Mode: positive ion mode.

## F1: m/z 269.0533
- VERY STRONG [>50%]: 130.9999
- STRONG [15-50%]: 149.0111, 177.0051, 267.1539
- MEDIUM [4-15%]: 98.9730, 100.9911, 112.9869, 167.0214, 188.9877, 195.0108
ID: Reads as metal adduct ion. Estimated probability 0.70. tR 201 s.

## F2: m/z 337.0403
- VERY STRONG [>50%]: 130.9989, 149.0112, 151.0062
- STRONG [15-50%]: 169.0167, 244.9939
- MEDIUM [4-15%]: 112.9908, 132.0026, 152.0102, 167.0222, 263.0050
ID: Reads as metal adduct ion. Estimated probability 0.69. tR 210 s.

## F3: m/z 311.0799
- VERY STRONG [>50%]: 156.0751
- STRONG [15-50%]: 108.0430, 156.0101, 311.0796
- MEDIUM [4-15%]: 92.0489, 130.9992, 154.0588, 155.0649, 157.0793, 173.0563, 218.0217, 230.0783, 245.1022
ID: Fragments with one fitting formula: 156.0751 C6H10N3O2+, 108.0430 C6H6NO+, 92.0489 C6H6N+. Formula: undetermined. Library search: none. tR 230 s.

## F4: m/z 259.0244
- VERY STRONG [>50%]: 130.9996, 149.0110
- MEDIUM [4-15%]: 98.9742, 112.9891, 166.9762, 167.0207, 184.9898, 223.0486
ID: Reads as metal adduct ion. Estimated probability 0.82. tR 233 s.

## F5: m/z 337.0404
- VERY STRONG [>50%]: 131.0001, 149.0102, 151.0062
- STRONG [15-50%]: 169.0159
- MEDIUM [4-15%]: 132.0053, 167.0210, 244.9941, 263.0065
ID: Reads as metal adduct ion. Estimated probability 0.69. tR 241 s.

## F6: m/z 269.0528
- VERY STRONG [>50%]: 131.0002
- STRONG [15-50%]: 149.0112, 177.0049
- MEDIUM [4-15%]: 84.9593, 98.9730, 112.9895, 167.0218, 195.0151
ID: Reads as metal adduct ion. Estimated probability 0.70. tR 250 s.

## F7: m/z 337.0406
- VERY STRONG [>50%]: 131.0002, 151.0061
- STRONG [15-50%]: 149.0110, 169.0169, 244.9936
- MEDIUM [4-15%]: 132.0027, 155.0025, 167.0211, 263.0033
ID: Reads as metal adduct ion. Estimated probability 0.69. tR 272 s.

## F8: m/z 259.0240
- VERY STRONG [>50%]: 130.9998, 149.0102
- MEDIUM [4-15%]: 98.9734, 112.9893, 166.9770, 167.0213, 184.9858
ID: Reads as metal adduct ion. Estimated probability 0.82. tR 277 s.

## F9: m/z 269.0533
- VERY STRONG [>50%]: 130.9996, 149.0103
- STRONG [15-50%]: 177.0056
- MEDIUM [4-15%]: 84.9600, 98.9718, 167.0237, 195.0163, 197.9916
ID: Reads as metal adduct ion. Estimated probability 0.70. tR 281 s.

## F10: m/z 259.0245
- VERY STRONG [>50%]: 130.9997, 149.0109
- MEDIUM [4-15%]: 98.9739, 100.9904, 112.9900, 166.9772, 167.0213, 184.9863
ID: Reads as metal adduct ion. Estimated probability 0.82. tR 302 s.

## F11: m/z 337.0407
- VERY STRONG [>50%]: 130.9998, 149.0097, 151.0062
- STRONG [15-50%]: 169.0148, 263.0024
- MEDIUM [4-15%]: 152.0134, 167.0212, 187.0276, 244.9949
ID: Reads as metal adduct ion. Estimated probability 0.69. tR 304 s.

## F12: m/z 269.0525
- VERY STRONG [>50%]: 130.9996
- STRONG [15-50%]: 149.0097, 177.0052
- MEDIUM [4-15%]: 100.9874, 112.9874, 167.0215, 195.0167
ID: Reads as metal adduct ion. Estimated probability 0.70. tR 314 s.

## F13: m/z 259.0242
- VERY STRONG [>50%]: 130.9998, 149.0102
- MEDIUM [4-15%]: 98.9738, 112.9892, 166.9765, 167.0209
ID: Reads as metal adduct ion. Estimated probability 0.82. tR 333 s.

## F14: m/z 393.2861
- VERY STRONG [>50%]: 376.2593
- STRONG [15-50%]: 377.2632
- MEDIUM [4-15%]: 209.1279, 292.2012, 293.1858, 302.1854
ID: Precursor loses NH3 to 376.2593. Candidate ion formulas, none certain: C26H37N2O+, score 0.87. Top candidate: [M+H]+ of C26H36N2O. Under C26H37N2O+: fragment formulas: 376.2593 C26H34NO+, 293.1858 C21H25O+. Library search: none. tR 333 s.

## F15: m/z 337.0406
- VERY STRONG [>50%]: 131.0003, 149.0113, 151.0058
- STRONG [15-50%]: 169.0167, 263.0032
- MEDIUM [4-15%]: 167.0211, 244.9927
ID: Reads as metal adduct ion. Estimated probability 0.69. tR 336 s.

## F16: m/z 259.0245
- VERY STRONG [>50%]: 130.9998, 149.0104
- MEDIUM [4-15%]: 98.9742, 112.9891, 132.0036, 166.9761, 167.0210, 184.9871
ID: Reads as metal adduct ion. Estimated probability 0.82. tR 367 s.

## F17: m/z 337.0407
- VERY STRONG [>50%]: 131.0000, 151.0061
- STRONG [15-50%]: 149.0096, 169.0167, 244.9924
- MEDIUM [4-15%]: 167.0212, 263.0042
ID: Reads as metal adduct ion. Estimated probability 0.69. tR 368 s.

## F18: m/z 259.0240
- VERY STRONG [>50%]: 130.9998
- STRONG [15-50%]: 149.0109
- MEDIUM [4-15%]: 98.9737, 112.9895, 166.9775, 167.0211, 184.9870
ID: Reads as metal adduct ion. Estimated probability 0.82. tR 397 s.

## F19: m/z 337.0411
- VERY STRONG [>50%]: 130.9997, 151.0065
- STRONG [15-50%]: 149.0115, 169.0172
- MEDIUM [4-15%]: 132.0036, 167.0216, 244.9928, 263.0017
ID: Reads as metal adduct ion. Estimated probability 0.69. tR 397 s.

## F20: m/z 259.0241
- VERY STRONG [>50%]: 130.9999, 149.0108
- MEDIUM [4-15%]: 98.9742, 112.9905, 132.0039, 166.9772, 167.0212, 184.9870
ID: Reads as metal adduct ion. Estimated probability 0.82. tR 430 s.

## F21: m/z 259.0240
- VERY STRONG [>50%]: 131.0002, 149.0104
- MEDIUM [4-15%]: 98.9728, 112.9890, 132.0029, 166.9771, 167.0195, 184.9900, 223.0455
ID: Reads as metal adduct ion. Estimated probability 0.82. tR 462 s.

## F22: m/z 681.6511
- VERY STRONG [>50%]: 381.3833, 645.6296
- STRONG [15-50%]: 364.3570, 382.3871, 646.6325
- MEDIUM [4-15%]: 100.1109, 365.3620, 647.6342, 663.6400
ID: Precursor loses 2 H2O to 645.6296. Fragments with one fitting formula: 100.1109 C6H14N+. Formula: undetermined. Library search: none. tR 546 s.

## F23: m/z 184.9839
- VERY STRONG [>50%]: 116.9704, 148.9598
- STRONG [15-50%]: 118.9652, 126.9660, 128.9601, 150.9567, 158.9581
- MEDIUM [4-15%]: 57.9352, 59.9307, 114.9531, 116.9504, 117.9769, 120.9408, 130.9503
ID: Reads as inorganic or metal-containing ion. Estimated probability 0.80. tR 666 s.

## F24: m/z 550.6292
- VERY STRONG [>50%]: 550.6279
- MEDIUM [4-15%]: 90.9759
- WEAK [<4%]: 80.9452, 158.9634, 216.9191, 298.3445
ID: Reads as inorganic or metal-containing ion. Estimated probability 0.80. tR 696 s.

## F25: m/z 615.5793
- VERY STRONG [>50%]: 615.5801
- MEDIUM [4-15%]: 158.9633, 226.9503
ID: Reads as inorganic or metal-containing ion. This scan alone may not settle the call. Estimated probability 0.78. tR 698 s.

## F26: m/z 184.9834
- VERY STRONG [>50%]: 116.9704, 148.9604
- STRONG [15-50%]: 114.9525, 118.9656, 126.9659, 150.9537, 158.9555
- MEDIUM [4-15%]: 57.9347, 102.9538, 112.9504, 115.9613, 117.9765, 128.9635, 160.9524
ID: Reads as inorganic or metal-containing ion. Estimated probability 0.80. tR 699 s.

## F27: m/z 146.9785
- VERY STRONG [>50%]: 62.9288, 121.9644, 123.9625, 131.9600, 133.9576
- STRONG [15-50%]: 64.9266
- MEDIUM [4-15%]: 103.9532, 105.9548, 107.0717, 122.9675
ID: Reads as inorganic or metal-containing ion. Estimated probability 0.80. tR 728 s.

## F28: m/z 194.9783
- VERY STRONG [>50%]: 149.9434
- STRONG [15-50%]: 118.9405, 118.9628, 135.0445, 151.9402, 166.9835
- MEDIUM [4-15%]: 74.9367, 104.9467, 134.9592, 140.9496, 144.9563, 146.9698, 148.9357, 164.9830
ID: Reads as inorganic or metal-containing ion. Estimated probability 0.80. tR 733 s.

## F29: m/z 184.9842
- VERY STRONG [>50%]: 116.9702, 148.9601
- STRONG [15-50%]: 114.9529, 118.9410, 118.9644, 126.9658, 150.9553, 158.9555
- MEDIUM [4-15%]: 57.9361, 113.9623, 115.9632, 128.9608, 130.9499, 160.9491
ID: Reads as inorganic or metal-containing ion. Estimated probability 0.80. tR 734 s.

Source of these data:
Source: Mus musculus
Mass spectrometer: maXis
Preparation in this study: Standard methanol extraction; Bruker maXis Impact, C18 reversed-phase UHPLC, positive-mode LC-MS/MS, 12 min gradient, 5 uL injection.
Study design: Untargeted LC-MS/MS metabolomics of mouse samples in a study of e-cigarette vapor exposure.
Extract: methanol
Method: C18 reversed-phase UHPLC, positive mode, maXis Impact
Dataset: SEED - - E-cig
Repository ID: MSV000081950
